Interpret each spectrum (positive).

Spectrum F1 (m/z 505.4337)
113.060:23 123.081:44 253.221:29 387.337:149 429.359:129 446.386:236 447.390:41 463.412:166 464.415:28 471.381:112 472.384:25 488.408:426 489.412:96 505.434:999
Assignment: Mass differences fit NH3 to 488.408. Fragments with one fitting formula: 123.081 C8H11O+, 113.060 C6H9O2+. Retention 7.0 min.

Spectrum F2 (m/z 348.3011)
101.059:6 113.059:6 136.061:6 136.087:15[C7H10N3+] 169.086:12 330.291:221[C21H36N3+] 331.294:28 348.301:999[C21H38N3O+ (precursor)]
Assignment: C21H38N3O+; most likely C21H37N3O as [M+H]+. No structure assigned. Retention 7.0 min.

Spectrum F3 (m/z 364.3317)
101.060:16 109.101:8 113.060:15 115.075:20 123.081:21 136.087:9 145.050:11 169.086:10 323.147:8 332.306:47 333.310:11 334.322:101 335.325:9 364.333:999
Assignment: Mass differences fit CH2O to 334.322, CH4O to 332.306. Fragments with one fitting formula: 136.087 C7H10N3+, 123.081 C8H11O+, 115.075 C6H11O2+, 113.060 C6H9O2+, 109.101 C8H13+, 101.060 C5H9O2+. Ranked ion formulas (unconfirmed): C22H42N3O+ 0.27. Retention 7.6 min.

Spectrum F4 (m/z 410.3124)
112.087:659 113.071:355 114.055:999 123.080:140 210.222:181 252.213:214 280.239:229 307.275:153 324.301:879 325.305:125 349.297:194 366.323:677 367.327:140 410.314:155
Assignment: Mass differences fit CO2 to 366.323. Ranked ion formulas (unconfirmed): C21H40N5O3+ 0.80. Top candidate: [M+H]+ of C21H39N5O3. If C21H40N5O3+: peaks explained: 366.323 C20H40N5O+, 349.297 C20H37N4O+, 324.301 C19H38N3O+, 307.275 C19H35N2O+, 280.239 C16H30N3O+, 210.222 C14H28N+, 123.080 C8H11O+, 114.055 C5H8NO2+, 113.071 C5H9N2O+, 112.087 C5H10N3+. Retention 6.3 min.

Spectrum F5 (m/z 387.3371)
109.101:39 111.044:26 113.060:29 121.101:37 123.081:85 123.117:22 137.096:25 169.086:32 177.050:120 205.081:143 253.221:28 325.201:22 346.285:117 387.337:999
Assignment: Fragments with one fitting formula: 137.096 C9H13O+, 123.117 C9H15+, 123.081 C8H11O+, 121.101 C9H13+, 113.060 C6H9O2+, 111.044 C6H7O2+, 109.101 C8H13+. Retention 6.9 min.

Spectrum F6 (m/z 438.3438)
112.087:644[C5H10N3+] 113.071:566[C5H9N2O+] 114.055:999[C5H8NO2+] 238.253:137[C16H32N+] 289.010:505 308.270:270[C18H34N3O+] 333.990:827 334.992:177 335.306:119[C21H39N2O+] 352.333:719[C21H42N3O+] 377.328:147[C22H41N4O+] 394.354:605[C22H44N5O+] 420.334:659[C23H42N5O2+] 438.345:360[C23H44N5O3+ (precursor)]
Assignment: Best ion formula, uncertain: C23H44N5O3+. Retention 7.0 min.

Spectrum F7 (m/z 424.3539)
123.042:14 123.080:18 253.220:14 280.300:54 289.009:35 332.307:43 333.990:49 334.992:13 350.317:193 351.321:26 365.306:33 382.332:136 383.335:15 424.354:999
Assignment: Fragments with one fitting formula: 123.080 C8H11O+. Ranked ion formulas (unconfirmed): C24H46N3O3+ 0.27. Retention 7.3 min.

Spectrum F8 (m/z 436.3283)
112.087:593[C5H10N3+] 113.071:677[C5H9N2O+] 114.055:999[C5H8NO2+] 236.238:182[C16H30N+] 306.254:91[C18H32N3O+] 333.290:104[C21H37N2O+] 333.990:81 350.317:769[C21H40N3O+] 351.320:139 375.312:148[C22H39N4O+] 392.339:677[C22H42N5O+] 393.342:123 418.319:83[C23H40N5O2+] 436.329:113[C23H42N5O3+ (precursor)]
Assignment: Best ion formula, uncertain: C23H42N5O3+. Retention 6.6 min.
Possible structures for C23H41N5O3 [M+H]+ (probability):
- NC(N)=NCC(=CC(=O)O)C(CCCCCCCCCCCCCO)NC1=NC=CC1: 0.23
- something else: 0.77

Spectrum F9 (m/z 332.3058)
101.060:17 109.065:26 109.101:27[C8H13+] 113.060:29 121.101:25[C9H13+] 123.080:27[C6H9N3+•] 123.116:31[C9H15+] 136.087:167[C7H10N3+] 137.096:17 149.060:31 169.086:42 284.295:19 308.900:19 332.306:999[C21H38N3+ (precursor)]
Assignment: Best ion formula, uncertain: C21H38N3+. Another ion of the same compound would help confirm this. Retention 7.0 min.

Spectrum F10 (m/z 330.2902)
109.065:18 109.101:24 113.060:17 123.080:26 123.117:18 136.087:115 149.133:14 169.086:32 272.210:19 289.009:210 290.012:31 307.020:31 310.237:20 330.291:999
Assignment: Fragments with one fitting formula: 149.133 C11H17+, 136.087 C7H10N3+, 123.117 C9H15+, 123.080 C8H11O+, 113.060 C6H9O2+, 109.101 C8H13+, 109.065 C7H9O+. Retention 6.6 min.

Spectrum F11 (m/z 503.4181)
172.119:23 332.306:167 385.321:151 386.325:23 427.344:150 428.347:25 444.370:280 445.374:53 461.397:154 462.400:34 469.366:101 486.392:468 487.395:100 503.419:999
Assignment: Mass differences fit NH3 to 486.392. Ranked ion formulas (unconfirmed): C26H55N4O5+ 0.84. If C26H55N4O5+: fragment formulas: 486.392 C26H52N3O5+, 461.397 C25H53N2O5+, 444.370 C25H50NO5+, 385.321 C25H41N2O+. Retention 6.2 min.

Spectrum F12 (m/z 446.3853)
109.065:106[C7H9O+] 111.080:132[C7H11O+] 113.060:177 115.075:111 123.080:213[C8H11O+] 137.096:75[C9H13O+] 168.009:67 169.086:119 179.106:72[C9H13N3O+•] 253.221:260 387.338:467[C25H43N2O+] 429.360:187[C26H45N4O+] 430.361:70 446.386:999[C26H48N5O+ (precursor)]
Assignment: Best ion formula, uncertain: C26H48N5O+. Retention 6.9 min.

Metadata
Organism: Pseudomonas sp. GV091
Acquired on: Q Exactive
Medium: R2A
Material: culture supernatant
Extract: methanol-water (1:1)
Strain: Pseudomonas sp. GV091
Method: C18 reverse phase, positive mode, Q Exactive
Title: Populus trees 153 microbial isolates
